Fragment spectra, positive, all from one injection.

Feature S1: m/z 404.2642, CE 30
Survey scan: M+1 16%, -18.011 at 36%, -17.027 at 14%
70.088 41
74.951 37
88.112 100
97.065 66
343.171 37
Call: Tentative composition C20H38NO7+. A better scan would help confirm this. Confidence 0.88. Retention time: 2.5 min.
Assigned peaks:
97.065 C6H9O+
88.112 C5H14N+

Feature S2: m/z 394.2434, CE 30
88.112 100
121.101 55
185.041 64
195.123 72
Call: Tentative composition C18H36NO8+. This ion alone may not settle the call. Confidence 0.65. The spectrum may be mixed. Retention time: 2.5 min.
Assigned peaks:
195.123 C8H19O5+
121.101 C9H13+
88.112 C5H14N+

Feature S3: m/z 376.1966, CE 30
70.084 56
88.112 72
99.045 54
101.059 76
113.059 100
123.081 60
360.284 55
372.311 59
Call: Tentative composition C17H30NO8+. A better scan would help confirm this. Confidence 0.84. The spectrum may be mixed. Retention time: 2.5 min.
Assigned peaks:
123.081 C8H11O+
113.059 C6H9O2+
101.059 C5H9O2+
99.045 C5H7O2+

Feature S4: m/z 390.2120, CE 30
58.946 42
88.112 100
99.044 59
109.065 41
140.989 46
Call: Tentative composition C18H32NO8+. A better scan would help confirm this. Confidence 0.79. The spectrum may be mixed. Retention time: 2.5 min.
Assigned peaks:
109.065 C7H9O+
99.044 C5H7O2+
88.112 C5H14N+

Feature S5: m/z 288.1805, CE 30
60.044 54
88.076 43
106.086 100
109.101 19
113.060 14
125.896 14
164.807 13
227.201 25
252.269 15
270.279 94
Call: Tentative composition C14H26NO5+. Confidence 0.76. The spectrum may be mixed. Retention time: 2.5 min.
Assigned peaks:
113.060 C6H9O2+
109.101 C8H13+
106.086 C4H12NO2+
88.076 C4H10NO+
60.044 C2H6NO+

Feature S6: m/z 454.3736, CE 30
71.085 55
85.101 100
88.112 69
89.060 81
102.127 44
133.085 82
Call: Tentative composition C23H52NO7+. Confidence 0.80. The spectrum may be mixed. Retention time: 2.5 min.
Assigned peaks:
133.085 C6H13O3+
89.060 C4H9O2+
85.101 C6H13+
71.085 C5H11+

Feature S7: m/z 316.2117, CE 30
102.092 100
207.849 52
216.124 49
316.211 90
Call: Tentative composition C16H30NO5+. The spectrum may be mixed. Retention time: 2.5 min.

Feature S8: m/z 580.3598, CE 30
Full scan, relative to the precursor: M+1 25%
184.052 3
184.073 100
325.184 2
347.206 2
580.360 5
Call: A weak lead: PC 20:1;O, C28H54NO9P, [M+H]+. A better scan would help confirm this. Confidence 0.52. Retention time: 2.5 min.
Assigned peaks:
580.360 C28H55NO9P+ precursor
184.073 C5H15NO4P+

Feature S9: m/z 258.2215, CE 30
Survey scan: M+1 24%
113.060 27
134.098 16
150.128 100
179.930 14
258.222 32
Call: Tentative composition C18H28N+. Confidence 0.72. Retention time: 2.5 min.
Assigned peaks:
258.222 C18H28N+ precursor
150.128 C10H16N+

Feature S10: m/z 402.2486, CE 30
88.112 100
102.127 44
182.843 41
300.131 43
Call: Tentative composition C20H36NO7+. A better scan would help confirm this. Confidence 0.80. The spectrum may be mixed. Retention time: 2.5 min.
Assigned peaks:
102.127 C6H16N+
88.112 C5H14N+

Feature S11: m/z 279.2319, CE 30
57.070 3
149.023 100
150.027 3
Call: Tentative composition C18H31O2+. A better scan would help confirm this. Much of the strong signal is not assigned to this ion. The spectrum may be mixed. Retention time: 2.5 min.

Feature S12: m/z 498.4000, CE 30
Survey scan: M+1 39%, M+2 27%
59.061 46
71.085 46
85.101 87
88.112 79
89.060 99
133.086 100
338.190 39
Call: Tentative composition C25H56NO8+. Confidence 0.85. Retention time: 2.5 min.
Assigned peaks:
133.086 C6H13O3+
89.060 C4H9O2+
85.101 C6H13+
71.085 C5H11+

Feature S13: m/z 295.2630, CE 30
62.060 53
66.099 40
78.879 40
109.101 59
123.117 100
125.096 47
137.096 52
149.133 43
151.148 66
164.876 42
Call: Tentative composition C19H35O2+. Confidence 0.82. The spectrum may be mixed. Retention time: 2.5 min.
Chance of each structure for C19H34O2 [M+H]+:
methyl (2E,4E,6S)-4,6-dimethylhexadeca-2,4-dienoate, CCCCCCCCCCC(C)C=C(C)C=CC(=O)OC: 16%
CCC(C)(C)C(=O)OC1(C(C)(C)C)CC2CCC1C2(C)C: 3%
not listed: 81%
Assigned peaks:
151.148 C11H19+
149.133 C11H17+
137.096 C9H13O+
125.096 C8H13O+
123.117 C9H15+
109.101 C8H13+

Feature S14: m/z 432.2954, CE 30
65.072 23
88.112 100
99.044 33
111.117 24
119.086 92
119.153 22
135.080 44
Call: Tentative composition C22H42NO7+. A better scan would help confirm this. Confidence 0.71. The spectrum may be mixed. Retention time: 2.5 min.
Assigned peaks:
135.080 C9H11O+
119.086 C9H11+
111.117 C8H15+
99.044 C5H7O2+
88.112 C5H14N+

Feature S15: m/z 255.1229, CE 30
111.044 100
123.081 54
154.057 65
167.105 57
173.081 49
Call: Tentative composition C13H19O5+. A better scan would help confirm this. Confidence 0.83. The spectrum may be mixed. Retention time: 2.5 min.
Assigned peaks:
173.081 C8H13O4+ (C5H6O lost)
123.081 C8H11O+
111.044 C6H7O2+

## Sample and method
Source: Caenorhabditis elegans
Mass spectrometer: Thermo Orbitrap ID-X Tribrid
Sample: time: day 1 adult; method: positive mode lipidomics, C18; material: whole worms (day 1 adults); genotype: osm-8(dr170) mutant; medium: NGM plates with OP50, 51 mM NaCl; sample source: C.Elegans tissue
Title: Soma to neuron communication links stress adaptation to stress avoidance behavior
